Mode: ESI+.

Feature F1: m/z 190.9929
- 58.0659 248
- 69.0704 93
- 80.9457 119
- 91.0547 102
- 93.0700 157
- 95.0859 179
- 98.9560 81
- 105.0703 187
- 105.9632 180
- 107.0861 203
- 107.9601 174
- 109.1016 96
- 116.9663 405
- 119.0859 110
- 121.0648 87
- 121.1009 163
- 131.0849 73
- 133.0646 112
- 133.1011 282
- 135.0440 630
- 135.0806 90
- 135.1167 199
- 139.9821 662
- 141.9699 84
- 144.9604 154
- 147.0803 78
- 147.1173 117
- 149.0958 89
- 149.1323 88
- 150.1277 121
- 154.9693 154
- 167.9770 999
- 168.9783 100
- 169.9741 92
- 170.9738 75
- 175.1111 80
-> Likely inorganic or metal-containing ion. (p = 0.80). Retention 1.4 min.

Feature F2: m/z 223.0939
- 57.0341 126 [C3H5O+]
- 58.0657 228
- 60.0450 155
- 67.0548 147 [C5H7+]
- 69.0704 137 [C5H9+]
- 71.0498 153 [C4H7O+]
- 81.0703 171 [C6H9+]
- 83.0496 147 [C5H7O+]
- 93.0702 188 [C7H9+]
- 95.0495 146 [C6H7O+]
- 95.0857 184 [C7H11+]
- 97.0291 119 [C5H5O2+]
- 99.0443 213 [C5H7O2+]
- 105.0703 164 [C8H9+]
- 107.0857 317 [C8H11+]
- 109.0650 134 [C7H9O+]
- 119.0856 171 [C9H11+]
- 121.0652 137 [C8H9O+]
- 121.1012 240
- 123.0809 137 [C8H11O+]
- 125.0601 124 [C7H9O2+ loss of C3H7NaO2]
- 131.0853 119
- 135.1166 127
- 137.0955 118 [C9H13O+ loss of CH3NaO3]
- 147.1166 134
- 149.0956 190 [C10H13O+ loss of H3NaO3]
- 155.9751 380
- 161.1325 143
- 163.0745 128
- 165.0909 306 [C10H13O2+ loss of H3NaO2]
- 167.1069 124
- 177.9567 162
- 178.1585 519
- 200.9725 200
- 207.1009 122
- 223.0941 999 [precursor]
-> Ion C10H16NaO4+, likely [M+Na]+ of C10H16O4; structure open. This ion alone may not settle the call. (p = 0.77). Retention 1.4 min.

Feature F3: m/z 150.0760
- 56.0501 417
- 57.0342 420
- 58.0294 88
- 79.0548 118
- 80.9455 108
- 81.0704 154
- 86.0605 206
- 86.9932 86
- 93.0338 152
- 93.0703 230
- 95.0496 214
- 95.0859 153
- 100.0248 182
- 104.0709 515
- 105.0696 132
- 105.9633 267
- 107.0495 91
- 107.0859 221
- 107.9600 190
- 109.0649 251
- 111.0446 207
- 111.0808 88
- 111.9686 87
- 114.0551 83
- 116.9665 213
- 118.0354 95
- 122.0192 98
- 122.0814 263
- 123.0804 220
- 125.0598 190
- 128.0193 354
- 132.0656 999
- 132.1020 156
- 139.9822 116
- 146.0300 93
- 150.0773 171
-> Ion C5H12NO4+, likely [M+H]+ of C5H11NO4; structure open. Much of the strong signal is not assigned to this ion. Retention 1.4 min.

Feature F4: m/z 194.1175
- 55.0184 106 [C3H3O+]
- 58.0658 351 [C3H8N+]
- 70.0655 120 [C4H8N+]
- 71.0496 81 [C4H7O+]
- 72.0813 85 [C4H10N+]
- 79.0547 99 [C6H7+]
- 81.0702 122 [C6H9+]
- 89.0598 167
- 93.0700 178 [C7H9+]
- 95.0493 108 [C6H7O+ loss of C5H9NO]
- 95.0857 147 [C7H11+ loss of C4H5NO2]
- 105.0698 76 [C8H9+ loss of C3H7NO2]
- 107.0491 102 [C7H7O+ loss of C4H9NO]
- 107.0855 194 [C8H11+ loss of C3H5NO2]
- 109.0645 90 [C7H9O+ loss of C4H7NO]
- 109.1014 97 [C8H13+ loss of C3H3NO2]
- 109.9587 108
- 116.9658 113
- 123.0801 121 [C8H11O+ loss of C3H5NO]
- 135.0439 985 [C8H7O2+ loss of C3H9N]
- 135.0800 181 [C9H11O+ loss of C2H5NO]
- 135.1164 191
- 136.0473 84
- 137.0592 137 [C8H9O2+ loss of C3H7N]
- 137.0957 79 [C9H13O+ loss of C2H3NO]
- 138.0655 101
- 141.0542 119
- 141.9701 99
- 142.9812 131
- 149.0961 116 [C10H13O+ loss of CH3NO]
- 151.0752 147 [C9H11O2+ loss of C2H5N]
- 151.1119 79 [C10H15O+ loss of HNCO]
- 154.9812 96
- 170.9725 136
- 177.0547 77
- 194.1176 999 [precursor]
-> Best ion formula, uncertain: C11H16NO2+. (p = 0.73). Retention 1.4 min.

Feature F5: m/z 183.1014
- 55.0550 100 [C4H7+]
- 56.9429 120
- 57.0704 76 [C4H9+]
- 67.0550 92 [C5H7+]
- 71.0498 229 [C4H7O+]
- 72.9377 276
- 74.0970 394
- 79.0546 84 [C6H7+]
- 81.0704 218 [C6H9+]
- 83.0496 128 [C5H7O+]
- 85.0286 75 [C4H5O2+ loss of C6H10O]
- 90.9481 107
- 93.0703 264 [C7H9+ loss of C3H6O3]
- 95.0493 71 [C6H7O+ loss of C4H8O2]
- 95.0859 340 [C7H11+ loss of C3H4O3]
- 97.0653 411 [C6H9O+ loss of C4H6O2]
- 97.9690 116
- 99.0444 999 [C5H7O2+ loss of C5H8O]
- 109.0648 84 [C7H9O+ loss of C3H6O2]
- 109.1015 125 [C8H13+ loss of C2H2O3]
- 113.9639 726
- 119.0857 159 [C9H11+ loss of CH2O2 + H2O]
- 123.0807 530 [C8H11O+ loss of C2H4O2]
- 125.0600 681 [C7H9O2+ loss of C3H6O]
- 125.0957 97 [C8H13O+ loss of C2H2O2]
- 127.0754 151 [C7H11O2+ loss of C3H4O]
- 131.9744 251
- 137.0961 372 [C9H13O+ loss of CH2O2]
- 141.0907 104 [C8H13O2+ loss of C2H2O]
- 141.9590 113
- 147.0803 161 [C10H11O+ loss of 2 H2O]
- 155.1068 235 [C9H15O2+ loss of CO]
- 155.9745 85
- 159.9692 154
- 165.0910 376 [C10H13O2+ loss of H2O]
- 183.1019 380 [precursor]
-> Ion C10H15O3+, likely [M+H]+ of C10H14O3; structure open. (p = 0.83). Retention 1.4 min.

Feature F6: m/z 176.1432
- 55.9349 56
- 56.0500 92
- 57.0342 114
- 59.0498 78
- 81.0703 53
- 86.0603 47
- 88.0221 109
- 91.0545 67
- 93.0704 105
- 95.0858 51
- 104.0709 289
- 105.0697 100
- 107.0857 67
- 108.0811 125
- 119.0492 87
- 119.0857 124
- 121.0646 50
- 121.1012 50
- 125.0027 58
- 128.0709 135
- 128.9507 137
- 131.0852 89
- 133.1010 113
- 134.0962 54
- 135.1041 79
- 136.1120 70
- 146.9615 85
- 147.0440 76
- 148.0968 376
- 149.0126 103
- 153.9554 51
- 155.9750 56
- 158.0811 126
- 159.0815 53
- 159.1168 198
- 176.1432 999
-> Ion formula C12H18N+; adduct and structure open. A better scan would help confirm this. Retention 1.4 min.

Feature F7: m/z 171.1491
- 55.0549 160 [C4H7+]
- 56.0501 46 [C3H6N+]
- 57.0342 770 [C3H5O+]
- 57.0706 44 [C4H9+]
- 69.0341 47 [C4H5O+]
- 72.0450 963 [C3H6NO+ loss of C6H13N]
- 72.0812 55 [C4H10N+ loss of C5H9NO]
- 81.0703 53 [C6H9+ loss of C3H10N2O]
- 83.0860 283 [C6H11+ loss of C3H8N2O]
- 86.0604 48 [C4H8NO+ loss of C5H11N]
- 87.0443 64
- 89.0714 999 [C3H9N2O+ loss of C6H10]
- 89.9403 135
- 90.0745 54
- 90.9037 215
- 105.0546 65
- 107.9506 98
- 111.0440 59
- 111.0803 43 [C7H11O+ loss of C2H8N2]
- 122.0192 58
- 125.0959 45 [C8H13O+ loss of CH6N2]
- 125.9610 74
- 128.0706 53
- 128.1434 41 [C8H18N+ loss of HNCO]
- 130.9663 133
- 131.0849 106
- 131.9299 204
- 132.0657 140
- 132.0806 186
- 142.0865 48
- 146.0811 467
- 148.9770 309
- 149.9402 394
- 150.0140 88
- 159.1039 56
- 171.1492 759 [precursor]
-> Ion C9H19N2O+, likely [M+H]+ of C9H18N2O; structure open. (p = 0.81). Retention 1.4 min.

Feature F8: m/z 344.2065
- 57.0705 94 [C4H9+]
- 74.0970 999
- 75.1003 46
- 93.0702 32
- 95.0494 36
- 99.0443 57 [C5H7O2+]
- 105.0695 31
- 109.0651 34
- 135.0806 34
- 136.0619 253
- 137.0596 470 [C8H9O2+]
- 138.0631 40
- 150.0768 31
- 164.0924 106 [C6H14NO4+]
- 166.0865 39
- 253.0849 58
- 285.1118 53
-> Best ion formula, uncertain: C17H30NO6+. (p = 0.64). Retention 1.5 min.

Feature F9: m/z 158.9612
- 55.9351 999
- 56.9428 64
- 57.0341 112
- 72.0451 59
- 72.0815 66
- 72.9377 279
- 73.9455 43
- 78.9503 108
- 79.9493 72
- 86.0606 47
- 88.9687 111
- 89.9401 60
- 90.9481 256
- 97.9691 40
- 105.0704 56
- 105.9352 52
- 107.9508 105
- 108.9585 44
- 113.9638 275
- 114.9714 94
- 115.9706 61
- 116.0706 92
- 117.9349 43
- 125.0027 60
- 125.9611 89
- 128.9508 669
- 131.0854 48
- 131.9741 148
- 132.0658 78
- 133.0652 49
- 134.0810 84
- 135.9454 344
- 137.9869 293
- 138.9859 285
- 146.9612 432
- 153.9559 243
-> Likely inorganic or metal-containing ion. (p = 0.80). Retention 1.5 min.

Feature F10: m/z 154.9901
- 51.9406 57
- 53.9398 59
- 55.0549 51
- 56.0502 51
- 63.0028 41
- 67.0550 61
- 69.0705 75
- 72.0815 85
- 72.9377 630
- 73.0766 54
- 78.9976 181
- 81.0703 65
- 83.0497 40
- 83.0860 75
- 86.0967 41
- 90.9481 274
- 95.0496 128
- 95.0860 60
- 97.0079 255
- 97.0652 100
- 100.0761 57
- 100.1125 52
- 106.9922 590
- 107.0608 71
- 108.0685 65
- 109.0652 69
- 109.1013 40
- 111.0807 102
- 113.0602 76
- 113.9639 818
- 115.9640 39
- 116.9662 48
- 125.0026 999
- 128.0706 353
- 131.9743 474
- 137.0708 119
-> Probably not a sample metabolite as such: iron adduct ion, FeC4H7N2O+. (p = 0.90). Retention 1.5 min.

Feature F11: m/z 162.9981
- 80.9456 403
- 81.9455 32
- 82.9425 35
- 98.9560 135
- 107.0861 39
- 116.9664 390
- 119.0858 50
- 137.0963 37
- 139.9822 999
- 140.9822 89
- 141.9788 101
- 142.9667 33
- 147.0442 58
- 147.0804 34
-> Likely inorganic or metal-containing ion. (p = 0.80). Retention 1.5 min.

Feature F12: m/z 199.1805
- 55.0548 60 [C4H7+]
- 55.9350 60
- 57.0342 230 [C3H5O+]
- 69.0341 44 [C4H5O+]
- 69.0704 58 [C5H9+]
- 72.0449 61 [C3H6NO+]
- 74.0970 999 [C4H12N+]
- 75.1003 52
- 81.0704 103 [C6H9+]
- 83.0493 46 [C5H7O+]
- 83.0859 67 [C6H11+]
- 85.0651 76 [C5H9O+]
- 87.0442 50
- 93.0701 54 [C7H9+]
- 95.0498 88 [C6H7O+]
- 95.0859 43 [C7H11+]
- 97.0652 59 [C6H9O+]
- 100.0761 322 [C5H10NO+ loss of C6H13N]
- 107.0857 44 [C8H11+ loss of C3H12N2O]
- 111.0806 60 [C7H11O+ loss of C4H12N2]
- 123.0806 49
- 126.0159 66
- 128.9511 86
- 135.0802 66
- 135.9451 49
- 139.0754 50
- 146.9613 67
- 152.0318 177
- 153.0909 48
- 155.9751 63
- 164.0320 59
- 172.0963 46
- 176.9807 40
- 177.9558 57
- 194.9438 117
- 199.1805 219 [precursor]
-> Ion C11H23N2O+, likely [M+H]+ of C11H22N2O; structure open. (p = 0.89). Retention 1.5 min.
Possible structures for C11H22N2O [M+H]+ (probability): 3-cyclohexyl-1,1-diethylurea, CCN(CC)C(=O)NC1CCCCC1 (0.45); other (0.55)

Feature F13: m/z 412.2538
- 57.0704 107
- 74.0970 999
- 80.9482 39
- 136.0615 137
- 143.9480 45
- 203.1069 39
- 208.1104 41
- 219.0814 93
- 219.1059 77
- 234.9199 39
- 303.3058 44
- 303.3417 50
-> Fragments with one fitting formula: 57.0704 C4H9+. Retention 1.5 min.

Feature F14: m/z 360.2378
- 57.0704 79 [C4H9+]
- 58.0658 80 [C3H8N+]
- 60.0450 60 [C2H6NO+]
- 70.0655 45 [C4H8N+]
- 71.0496 73 [C4H7O+]
- 74.0970 999 [C4H12N+]
- 75.1002 54
- 81.0705 49 [C6H9+]
- 85.0651 74 [C5H9O+]
- 86.0689 34
- 95.0854 43 [C7H11+]
- 99.0440 119 [C5H7O2+]
- 100.8851 32
- 107.0854 53 [C8H11+]
- 109.0649 63 [C7H9O+]
- 133.1012 37
- 135.0801 37
- 136.0618 544
- 137.0594 45 [C8H9O2+]
- 147.0439 42 [C9H7O2+]
- 149.0956 35
- 159.0662 31
- 164.0931 294
- 167.1064 35
- 219.9572 133
- 267.1762 39
- 283.1685 40
- 285.1842 114
- 302.2093 59
- 325.1274 34
-> Best ion formula, uncertain: C18H34NO6+. (p = 0.51). Retention 1.5 min.

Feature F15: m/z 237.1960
- 55.0186 30
- 55.9352 61
- 59.0500 33
- 60.0451 61 [C2H6NO+]
- 69.0704 46 [C5H9+]
- 81.0705 69 [C6H9+]
- 83.0499 37
- 84.9602 39
- 87.0446 48
- 89.0602 104
- 93.0700 72 [C7H9+]
- 95.0860 39
- 97.0651 40 [C6H9O+]
- 105.0704 74 [C8H9+]
- 107.0861 36
- 109.0660 33
- 109.1008 31
- 111.0446 64
- 114.0912 47 [C6H12NO+]
- 119.0858 79 [C9H11+]
- 121.0652 36
- 121.1015 189
- 133.1014 45
- 136.1119 127 [C9H14N+]
- 161.1318 117 [C12H17+ loss of C2H8N2O]
- 163.1116 48 [C11H15O+ loss of C3H10N2]
- 178.1590 999 [C12H20N+ loss of C2H5NO]
- 179.0701 37
- 179.1075 36
- 179.1624 144
- 180.1019 30
- 183.9121 52
- 201.9216 32
- 213.9223 82
- 222.7940 65
- 237.1960 255 [precursor]
-> Ion C14H25N2O+, likely [M+H]+ of C14H24N2O; structure open. A better scan would help confirm this. (p = 0.81). Retention 1.5 min.

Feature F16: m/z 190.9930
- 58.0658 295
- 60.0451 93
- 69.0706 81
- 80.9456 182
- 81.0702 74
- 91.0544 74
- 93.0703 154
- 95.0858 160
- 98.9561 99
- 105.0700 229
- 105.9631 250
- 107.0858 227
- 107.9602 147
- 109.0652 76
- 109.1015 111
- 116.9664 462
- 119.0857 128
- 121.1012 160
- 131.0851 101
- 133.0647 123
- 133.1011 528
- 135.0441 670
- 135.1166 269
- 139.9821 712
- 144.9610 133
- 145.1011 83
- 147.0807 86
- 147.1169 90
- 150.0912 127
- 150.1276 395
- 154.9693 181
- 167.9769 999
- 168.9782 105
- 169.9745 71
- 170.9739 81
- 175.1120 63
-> Likely inorganic or metal-containing ion. (p = 0.80). Retention 1.5 min.

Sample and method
Source given for the study: environmental samples
Mass spectrometer: Q Exactive HF
Preparation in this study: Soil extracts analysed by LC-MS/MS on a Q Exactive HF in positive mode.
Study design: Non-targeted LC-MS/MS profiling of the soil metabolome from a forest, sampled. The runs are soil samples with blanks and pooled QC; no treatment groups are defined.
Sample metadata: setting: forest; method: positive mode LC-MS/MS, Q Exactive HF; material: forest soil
Dataset: Tuebingen Forest Soil Meta-Metabolome
Accession: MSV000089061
